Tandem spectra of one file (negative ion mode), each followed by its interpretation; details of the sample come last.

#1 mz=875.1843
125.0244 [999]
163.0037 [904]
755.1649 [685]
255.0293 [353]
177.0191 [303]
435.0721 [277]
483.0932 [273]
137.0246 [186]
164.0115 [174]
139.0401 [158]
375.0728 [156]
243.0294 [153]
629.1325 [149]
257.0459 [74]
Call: By mass alone: 139.0401 C7H7O3-, 125.0244 C6H5O3-. Energy setting: 27.5.

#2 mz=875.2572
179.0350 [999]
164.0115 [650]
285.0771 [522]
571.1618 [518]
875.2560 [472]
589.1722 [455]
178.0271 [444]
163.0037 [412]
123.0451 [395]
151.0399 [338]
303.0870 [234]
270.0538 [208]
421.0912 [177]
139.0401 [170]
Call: By mass alone: 139.0401 C7H7O3-, 123.0451 C7H7O2-. Energy setting: 27.5.

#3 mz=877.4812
877.4816 [999] [C43H73O18- (precursor)]
197.1184 [739] [C11H17O3-]
255.2330 [380] [C16H31O2-]
71.0138 [115] [C3H3O2-]
89.0243 [112] [C3H5O3-]
101.0244 [90] [C4H5O3-]
241.1077 [59] [C12H17O5-]
179.1074 [46] [C11H15O2-]
221.0667 [36] [C8H13O7-]
125.0242 [33] [C6H5O3-]
113.0242 [32] [C5H5O3-]
Call: Ion formula probably C43H73O18-. Confidence 0.59. Energy setting: 27.5.

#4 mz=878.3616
121.0295 [999] [C7H5O2-]
525.2131 [430] [C29H33O9-]
319.1551 [239] [C18H23O5-]
758.3198 [46] [C42H48NO12-]
Call: Ion formula probably C46H56NO16-. Likely class: Prenol lipids. Confidence 0.88. Energy setting: 27.5.
Candidates, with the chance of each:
  0.21 Taxcultine, CCCC(=O)NC(c1ccccc1)C(O)C(=O)OC1CC2(O)C(OC(=O)c3ccccc3)C3C4(OC(C)=O)COC4CC(O)C3(C)C(=O)C(OC(C)=O)C(=C1C)C2(C)C as [M+CH3COO]-
  0.06 CCC(C)C(=O)NC(c1ccccc1)C(O)C(=O)OC1CC2(O)C(OC(=O)c3ccccc3)C3C4(OC(C)=O)COC4CC(O)C3(C)C(=O)C(OC(C)=O)C(=C1C)C2(C)C as [M+HCOO]-
  0.06 CCOC(=O)OC(C(=O)OC1CC2(O)C(OC(=O)c3ccccc3)C3C4(OC(C)=O)COC4CC(O)C3(C)C(=O)C(O)C(=C1C)C2(C)C)C(NC(=O)OC(C)(C)C)c1ccccc1 as [M-H]-
  0.04 CCCCC(=O)NC(c1ccccc1)C(O)C(=O)OC1CC2(O)C(OC(=O)c3ccccc3)C3C4(OC(C)=O)COC4CC(O)C3(C)C(=O)C(OC(C)=O)C(=C1C)C2(C)C as [M+HCOO]-
  0.04 CC(=O)OC1C(=O)C2(C)C(O)CC3OCC3(OC(C)=O)C2C(OC(=O)c2ccccc2)C2(O)CC(OC(=O)C(O)C(NC(=O)OC(C)(C)C)c3cccc(CO)c3)C(C)=C1C2(C)C as [M-H]-
  0.59 something else

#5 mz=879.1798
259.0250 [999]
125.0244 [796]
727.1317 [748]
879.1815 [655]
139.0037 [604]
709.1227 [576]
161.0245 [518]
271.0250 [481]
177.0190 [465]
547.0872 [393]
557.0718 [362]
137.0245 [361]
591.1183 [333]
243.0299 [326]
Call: By mass alone: 125.0244 C6H5O3-. Energy setting: 27.5.

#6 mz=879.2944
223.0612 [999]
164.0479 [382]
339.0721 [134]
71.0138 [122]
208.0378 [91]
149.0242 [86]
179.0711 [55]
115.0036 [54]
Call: By mass alone: 149.0242 C8H5O3-, 115.0036 C4H3O4-, 71.0138 C3H3O2-. Energy setting: 27.5.

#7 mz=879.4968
879.4963 [999] [C43H75O18- (precursor)]
225.1131 [400] [C12H17O4-]
255.2332 [378] [C16H31O2-]
99.0089 [267] [C4H3O3-]
207.1030 [236] [C12H15O3-]
243.1232 [167] [C12H19O5-]
101.0243 [105] [C4H5O3-]
71.0137 [102] [C3H3O2-]
181.1230 [102] [C11H17O2-]
197.1184 [77] [C11H17O3-]
89.0243 [68] [C3H5O3-]
163.1124 [30] [C11H15O-]
125.0971 [28] [C8H13O-]
199.1350 [28] [C11H19O3-]
Call: Likely formula C43H76O18 ([M-H]-, ion C43H75O18-). Confidence 0.86. Energy setting: 27.5.

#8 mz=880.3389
121.0295 [999] [C7H5O2-]
525.2134 [478] [C29H33O9-]
319.1551 [249] [C18H23O5-]
125.0244 [102] [C6H5O3-]
Call: Tentatively CC(=O)OC1C(=O)C2(C)C(O)CC3OCC3(OC(C)=O)C2C(OC(=O)c2ccccc2)C2(O)CC(OC(=O)C(O)C(NC(=O)OC(C)C)c3ccccc3)C(C)=C1C2(C)C or a related isomer (C44H53NO15, [M+HCOO]-). Likely class: Prenol lipids. Confidence 0.52. Energy setting: 27.5.
Candidates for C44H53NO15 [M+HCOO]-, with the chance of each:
  0.23 CC(=O)OC1C(=O)C2(C)C(O)CC3OCC3(OC(C)=O)C2C(OC(=O)c2ccccc2)C2(O)CC(OC(=O)C(O)C(NC(=O)OC(C)C)c3ccccc3)C(C)=C1C2(C)C
  0.03 CC(=O)NC(c1ccccc1)C(O)C(=O)OC1CC2(O)C(OC(=O)c3ccccc3)C3C4(OC(C)=O)COC4CC(O)C3(C)C(=O)C(OC(=O)CC(C)O)C(=C1C)C2(C)C (in silico)
  0.74 something else

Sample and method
Study organism: Taxus wallichiana var. chinensis
MS platform: Q Exactive
Title: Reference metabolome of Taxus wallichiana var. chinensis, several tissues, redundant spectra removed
